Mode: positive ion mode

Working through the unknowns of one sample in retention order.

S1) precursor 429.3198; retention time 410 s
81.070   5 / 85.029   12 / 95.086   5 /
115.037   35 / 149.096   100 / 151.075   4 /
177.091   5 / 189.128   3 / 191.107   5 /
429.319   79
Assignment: C22H46NaO6+; most likely C22H46O6 as [M+Na]+. No structure assigned. (p = 0.72).
Peak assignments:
- 81.070: C6H9+
- 85.029: C4H5O2+
- 95.086: C7H11+
- 115.037: C3H8NaO3+
- 149.096: C10H13O+
- 429.319: precursor

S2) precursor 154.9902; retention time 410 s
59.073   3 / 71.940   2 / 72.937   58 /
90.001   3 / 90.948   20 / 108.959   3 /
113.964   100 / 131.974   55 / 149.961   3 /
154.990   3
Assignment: Reads as inorganic or metal-containing ion. (p = 0.80)

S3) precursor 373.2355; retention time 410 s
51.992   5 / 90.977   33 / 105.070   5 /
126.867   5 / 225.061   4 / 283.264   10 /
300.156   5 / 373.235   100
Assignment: Ion formula probably C21H34NaO4+. This ion alone may not settle the call.

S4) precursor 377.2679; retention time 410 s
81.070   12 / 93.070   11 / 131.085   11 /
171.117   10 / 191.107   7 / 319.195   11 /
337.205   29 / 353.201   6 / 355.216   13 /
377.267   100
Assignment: Ion formula probably C23H37O4+. (p = 0.66).
Ranked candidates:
- Gemeprost, CCCCC(C)(C)C(O)C=CC1C(O)CC(=O)C1CCCCC=CC(=O)OC as [M+H-H2O]+, p=0.20
- Mexiprostil, CCCCC(C)(OC)C(O)C=CC1C(O)CC(=O)C1CCCCCCC(=O)OC as [M+H-2H2O]+, p=0.08
- other, p=0.72
Peak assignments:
- 81.070: C6H9+
- 93.070: C7H9+
- 131.085: C10H11+
- 171.117: C13H15+
- 191.107: C12H15O2+
- 377.267: precursor

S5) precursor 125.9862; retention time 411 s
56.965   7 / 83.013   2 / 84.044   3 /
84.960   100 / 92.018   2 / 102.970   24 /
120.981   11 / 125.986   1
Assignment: Probably not a sample metabolite as such: calcium adduct ion, CaC3H4NO2+. (p = 0.65)

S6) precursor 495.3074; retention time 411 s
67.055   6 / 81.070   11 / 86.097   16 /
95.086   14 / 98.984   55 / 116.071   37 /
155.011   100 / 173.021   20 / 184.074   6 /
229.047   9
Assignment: By mass alone: 116.071 C5H10NO2+, 95.086 C7H11+, 86.097 C5H12N+, 81.070 C6H9+, 67.055 C5H7+. No confident formula. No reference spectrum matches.

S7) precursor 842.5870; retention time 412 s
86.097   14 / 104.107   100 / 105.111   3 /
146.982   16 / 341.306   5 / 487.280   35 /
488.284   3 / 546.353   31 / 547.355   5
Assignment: By mass alone: 104.107 C5H14NO+, 86.097 C5H12N+. Commonly read as 104.107 (choline), though other structures fit. No confident formula. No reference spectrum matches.

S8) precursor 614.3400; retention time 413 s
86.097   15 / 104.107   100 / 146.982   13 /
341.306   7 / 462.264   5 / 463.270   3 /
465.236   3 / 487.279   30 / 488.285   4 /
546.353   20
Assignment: By mass alone: 104.107 C5H14NO+, 86.097 C5H12N+. Commonly read as 104.107 (choline), 86.097 (leucine or isoleucine immonium), though other structures fit. No confident formula. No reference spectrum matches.
